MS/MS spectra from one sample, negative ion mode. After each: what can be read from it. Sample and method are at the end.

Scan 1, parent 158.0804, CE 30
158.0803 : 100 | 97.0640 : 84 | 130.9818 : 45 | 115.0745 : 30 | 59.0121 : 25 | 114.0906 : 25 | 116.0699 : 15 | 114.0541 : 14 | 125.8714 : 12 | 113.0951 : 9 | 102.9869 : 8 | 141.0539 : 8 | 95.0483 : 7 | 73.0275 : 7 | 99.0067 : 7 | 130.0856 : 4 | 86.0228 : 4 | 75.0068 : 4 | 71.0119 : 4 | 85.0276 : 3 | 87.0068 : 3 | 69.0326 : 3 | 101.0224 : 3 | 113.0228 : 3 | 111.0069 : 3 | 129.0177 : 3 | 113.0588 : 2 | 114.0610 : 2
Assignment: Neutral losses: C2H2O to 116.0699, HNCO to 115.0745, CO2 to 114.0906. It comes off at 7.7 min.

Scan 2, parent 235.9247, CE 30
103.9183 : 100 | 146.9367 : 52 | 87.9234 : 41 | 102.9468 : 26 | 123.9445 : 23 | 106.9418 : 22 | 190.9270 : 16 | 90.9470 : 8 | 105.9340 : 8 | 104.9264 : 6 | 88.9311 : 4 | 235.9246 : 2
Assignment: Reads as inorganic or metal-containing ion. It comes off at 7.7 min.

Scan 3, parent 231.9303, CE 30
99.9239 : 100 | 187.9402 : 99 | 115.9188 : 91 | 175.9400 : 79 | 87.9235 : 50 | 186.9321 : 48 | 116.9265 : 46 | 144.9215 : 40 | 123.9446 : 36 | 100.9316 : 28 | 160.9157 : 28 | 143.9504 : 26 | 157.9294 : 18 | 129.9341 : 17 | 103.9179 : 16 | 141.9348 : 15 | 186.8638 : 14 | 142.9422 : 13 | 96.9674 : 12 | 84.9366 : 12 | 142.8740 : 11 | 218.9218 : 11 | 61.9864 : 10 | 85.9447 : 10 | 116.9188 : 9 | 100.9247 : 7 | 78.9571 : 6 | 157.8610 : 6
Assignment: Reads as inorganic or metal-containing ion. It comes off at 7.7 min.

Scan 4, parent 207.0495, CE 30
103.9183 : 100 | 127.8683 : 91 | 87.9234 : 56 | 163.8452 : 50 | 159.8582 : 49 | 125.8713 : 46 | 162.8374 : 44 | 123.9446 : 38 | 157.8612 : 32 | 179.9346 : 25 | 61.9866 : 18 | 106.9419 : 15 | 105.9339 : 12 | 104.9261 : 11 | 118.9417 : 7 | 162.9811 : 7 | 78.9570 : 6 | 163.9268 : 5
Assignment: Reads as inorganic or metal-containing ion. The spectrum may be mixed. It comes off at 7.7 min.

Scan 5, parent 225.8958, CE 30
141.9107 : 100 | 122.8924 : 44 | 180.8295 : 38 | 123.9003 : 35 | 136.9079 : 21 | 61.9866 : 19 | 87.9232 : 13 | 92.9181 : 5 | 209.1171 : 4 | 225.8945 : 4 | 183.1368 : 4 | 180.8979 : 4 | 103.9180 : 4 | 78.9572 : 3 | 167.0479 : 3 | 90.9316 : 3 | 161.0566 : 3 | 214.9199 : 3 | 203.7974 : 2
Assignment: Reads as inorganic or metal-containing ion. It comes off at 7.7 min.

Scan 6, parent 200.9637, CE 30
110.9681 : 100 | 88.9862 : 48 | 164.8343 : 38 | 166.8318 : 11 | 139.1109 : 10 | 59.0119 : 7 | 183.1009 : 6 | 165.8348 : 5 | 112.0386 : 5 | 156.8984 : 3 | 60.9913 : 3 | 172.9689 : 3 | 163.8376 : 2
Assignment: Reads as inorganic or metal-containing ion. It comes off at 7.7 min.

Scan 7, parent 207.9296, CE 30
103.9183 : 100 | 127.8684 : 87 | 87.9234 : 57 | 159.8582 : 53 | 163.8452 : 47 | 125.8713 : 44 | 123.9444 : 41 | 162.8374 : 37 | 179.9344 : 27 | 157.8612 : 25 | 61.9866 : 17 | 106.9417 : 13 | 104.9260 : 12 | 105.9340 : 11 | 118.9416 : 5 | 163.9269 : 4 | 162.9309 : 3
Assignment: Reads as inorganic or metal-containing ion. It comes off at 7.7 min.

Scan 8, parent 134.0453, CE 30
134.0453 : 100 [C4H8NO4- (precursor)] | 107.0344 : 18 [C3H7O4- (HCN lost)] | 92.0235 : 13
Assignment: The ion is C4H8NO4-. A better scan would help confirm this. It comes off at 7.7 min.

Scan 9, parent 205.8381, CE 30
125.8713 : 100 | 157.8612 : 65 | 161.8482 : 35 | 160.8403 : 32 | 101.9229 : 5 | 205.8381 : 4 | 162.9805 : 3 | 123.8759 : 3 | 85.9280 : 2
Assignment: Reads as inorganic or metal-containing ion. It comes off at 7.7 min.

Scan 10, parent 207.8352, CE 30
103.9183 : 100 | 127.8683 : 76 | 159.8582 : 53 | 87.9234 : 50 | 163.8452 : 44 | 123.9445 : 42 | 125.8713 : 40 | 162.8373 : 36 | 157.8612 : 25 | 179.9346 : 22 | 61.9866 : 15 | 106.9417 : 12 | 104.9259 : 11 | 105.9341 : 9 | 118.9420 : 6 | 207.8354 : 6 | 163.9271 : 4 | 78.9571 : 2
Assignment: Reads as inorganic or metal-containing ion. The spectrum may be mixed. It comes off at 7.7 min.

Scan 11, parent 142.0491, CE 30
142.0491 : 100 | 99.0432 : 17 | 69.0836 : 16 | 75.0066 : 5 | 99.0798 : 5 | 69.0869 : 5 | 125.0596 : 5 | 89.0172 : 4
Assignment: Neutral losses: HNCO to 99.0432. It comes off at 7.7 min.

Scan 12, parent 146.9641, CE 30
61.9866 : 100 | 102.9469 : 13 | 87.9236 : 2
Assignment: Reads as inorganic or metal-containing ion. A better scan would help confirm this. It comes off at 7.7 min.

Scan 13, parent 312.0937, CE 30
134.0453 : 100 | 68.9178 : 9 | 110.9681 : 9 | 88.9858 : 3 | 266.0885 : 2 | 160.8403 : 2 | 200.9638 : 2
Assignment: Not annotated. It comes off at 7.7 min.

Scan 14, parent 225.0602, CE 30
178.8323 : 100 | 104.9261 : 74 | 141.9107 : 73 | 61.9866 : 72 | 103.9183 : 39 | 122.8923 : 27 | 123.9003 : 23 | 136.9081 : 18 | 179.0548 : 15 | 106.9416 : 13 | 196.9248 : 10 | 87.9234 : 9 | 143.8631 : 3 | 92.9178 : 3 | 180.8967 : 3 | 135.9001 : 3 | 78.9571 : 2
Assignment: Reads as inorganic or metal-containing ion. The spectrum may be mixed. It comes off at 7.7 min.

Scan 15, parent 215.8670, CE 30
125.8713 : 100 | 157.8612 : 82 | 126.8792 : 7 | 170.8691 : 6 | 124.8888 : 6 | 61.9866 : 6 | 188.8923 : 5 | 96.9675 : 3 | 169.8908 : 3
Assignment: Reads as inorganic or metal-containing ion. It comes off at 7.7 min.

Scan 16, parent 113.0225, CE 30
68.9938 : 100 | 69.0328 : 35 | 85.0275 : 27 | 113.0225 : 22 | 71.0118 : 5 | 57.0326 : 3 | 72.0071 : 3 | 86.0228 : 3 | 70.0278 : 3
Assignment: Neutral losses: CO2 to 69.0328. The spectrum may be mixed. It comes off at 7.8 min.

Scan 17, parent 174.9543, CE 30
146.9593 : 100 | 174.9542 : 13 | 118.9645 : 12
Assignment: Probably not a sample metabolite as such: calcium adduct ion, CaC3H3O6-. It comes off at 7.8 min.

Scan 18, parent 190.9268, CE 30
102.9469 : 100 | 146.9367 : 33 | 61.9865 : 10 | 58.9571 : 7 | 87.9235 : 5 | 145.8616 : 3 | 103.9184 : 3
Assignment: Reads as inorganic or metal-containing ion. It comes off at 7.8 min.

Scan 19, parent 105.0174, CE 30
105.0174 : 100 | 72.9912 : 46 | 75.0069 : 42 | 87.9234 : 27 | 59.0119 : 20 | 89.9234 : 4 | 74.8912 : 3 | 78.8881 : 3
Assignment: Neutral losses: CH2O to 75.0069, CH4O to 72.9912, CH2O2 to 59.0119. It comes off at 7.8 min.

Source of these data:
Organism: Homo sapiens
Preparation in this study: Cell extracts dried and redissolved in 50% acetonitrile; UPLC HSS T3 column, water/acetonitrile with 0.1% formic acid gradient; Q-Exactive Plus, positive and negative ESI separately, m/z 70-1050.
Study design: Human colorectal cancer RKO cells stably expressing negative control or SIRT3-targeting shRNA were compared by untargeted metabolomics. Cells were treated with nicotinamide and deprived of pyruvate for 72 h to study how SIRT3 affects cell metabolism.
Sample: genotype: wild type (negative control shRNA); time: 72 h pyruvate deprivation; material: colorectal cancer cells; strain: RKO; method: negative mode, HSS T3 reversed phase; treatment: nicotinamide 10 mM for 6 h, then pyruvate deprivation
Title: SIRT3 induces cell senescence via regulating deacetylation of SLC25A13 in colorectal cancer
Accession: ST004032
